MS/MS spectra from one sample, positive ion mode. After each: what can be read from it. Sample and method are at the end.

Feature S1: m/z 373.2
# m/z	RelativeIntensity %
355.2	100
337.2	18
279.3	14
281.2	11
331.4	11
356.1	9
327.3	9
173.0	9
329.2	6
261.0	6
Ion formula probably C23H33O4+. The call may need more than this one scan. It comes off at 3930 s. CE 35.

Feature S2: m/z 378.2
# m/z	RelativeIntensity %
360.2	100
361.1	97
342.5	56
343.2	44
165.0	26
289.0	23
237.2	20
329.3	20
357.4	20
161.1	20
Ion formula probably C18H36NO7+. The call may need more than this one scan. It comes off at 3934 s. CE 35.

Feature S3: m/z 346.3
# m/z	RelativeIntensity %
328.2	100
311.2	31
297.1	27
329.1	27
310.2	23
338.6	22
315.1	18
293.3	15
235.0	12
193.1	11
Ion formula probably C18H36NO5+. The call may need more than this one scan. It comes off at 3937 s. CE 35.

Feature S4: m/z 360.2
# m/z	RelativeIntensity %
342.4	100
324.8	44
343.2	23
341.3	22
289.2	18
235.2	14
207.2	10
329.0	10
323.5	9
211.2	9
Ion formula probably C18H34NO6+. The call may need more than this one scan. It comes off at 3940 s. CE 35.

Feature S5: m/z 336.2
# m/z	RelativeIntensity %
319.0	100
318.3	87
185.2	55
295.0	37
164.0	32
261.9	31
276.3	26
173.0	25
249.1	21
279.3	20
Ion formula probably C15H30NO7+. The call may need more than this one scan. It comes off at 3941 s. CE 35.

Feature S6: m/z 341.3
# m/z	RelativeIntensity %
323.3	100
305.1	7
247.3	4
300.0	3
Ion formula probably C23H33O2+. The call may need more than this one scan. It comes off at 3950 s. CE 35.

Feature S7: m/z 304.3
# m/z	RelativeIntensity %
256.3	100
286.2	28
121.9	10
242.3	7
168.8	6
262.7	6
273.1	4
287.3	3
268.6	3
Ion formula probably C17H38NO3+. The call may need more than this one scan. It comes off at 3956 s. CE 35.

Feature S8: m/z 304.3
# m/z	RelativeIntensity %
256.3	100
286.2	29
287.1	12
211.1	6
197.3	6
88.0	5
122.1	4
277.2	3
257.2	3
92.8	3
Ion formula probably C17H38NO3+. The call may need more than this one scan. It comes off at 3959 s. CE 35.

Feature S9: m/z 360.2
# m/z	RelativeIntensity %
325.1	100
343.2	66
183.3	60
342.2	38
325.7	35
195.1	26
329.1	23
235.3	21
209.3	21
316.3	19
Ion formula probably C18H34NO6+. The call may need more than this one scan. It comes off at 3969 s. CE 35.

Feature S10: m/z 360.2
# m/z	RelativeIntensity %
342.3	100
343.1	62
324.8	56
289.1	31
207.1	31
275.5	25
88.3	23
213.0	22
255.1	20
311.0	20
Ion formula probably C18H34NO6+. The call may need more than this one scan. It comes off at 3971 s. CE 35.

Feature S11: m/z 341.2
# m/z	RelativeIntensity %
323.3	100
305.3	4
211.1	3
Ion formula probably C23H33O2+. The call may need more than this one scan. It comes off at 3975 s. CE 35.

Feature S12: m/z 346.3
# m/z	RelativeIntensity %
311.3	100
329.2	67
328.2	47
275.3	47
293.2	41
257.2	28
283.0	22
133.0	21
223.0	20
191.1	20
Ion formula probably C18H36NO5+. The call may need more than this one scan. It comes off at 3977 s. CE 35.

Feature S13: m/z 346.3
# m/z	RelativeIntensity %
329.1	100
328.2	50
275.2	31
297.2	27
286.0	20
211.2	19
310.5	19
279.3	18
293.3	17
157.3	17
Ion formula probably C18H36NO5+. The call may need more than this one scan. It comes off at 3984 s. CE 35.

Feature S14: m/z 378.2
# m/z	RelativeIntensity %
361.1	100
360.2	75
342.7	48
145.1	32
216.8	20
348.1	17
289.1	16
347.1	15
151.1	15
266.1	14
Ion formula probably C18H36NO7+. The call may need more than this one scan. It comes off at 3985 s. CE 35.

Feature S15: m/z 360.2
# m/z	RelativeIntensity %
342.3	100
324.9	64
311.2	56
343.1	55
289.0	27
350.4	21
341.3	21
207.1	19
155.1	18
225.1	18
Ion formula probably C18H34NO6+. The call may need more than this one scan. It comes off at 3996 s. CE 35.

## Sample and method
MS platform: LTQ-FT (Thermo Fisher Scientific)
This injection: blank injection
Project: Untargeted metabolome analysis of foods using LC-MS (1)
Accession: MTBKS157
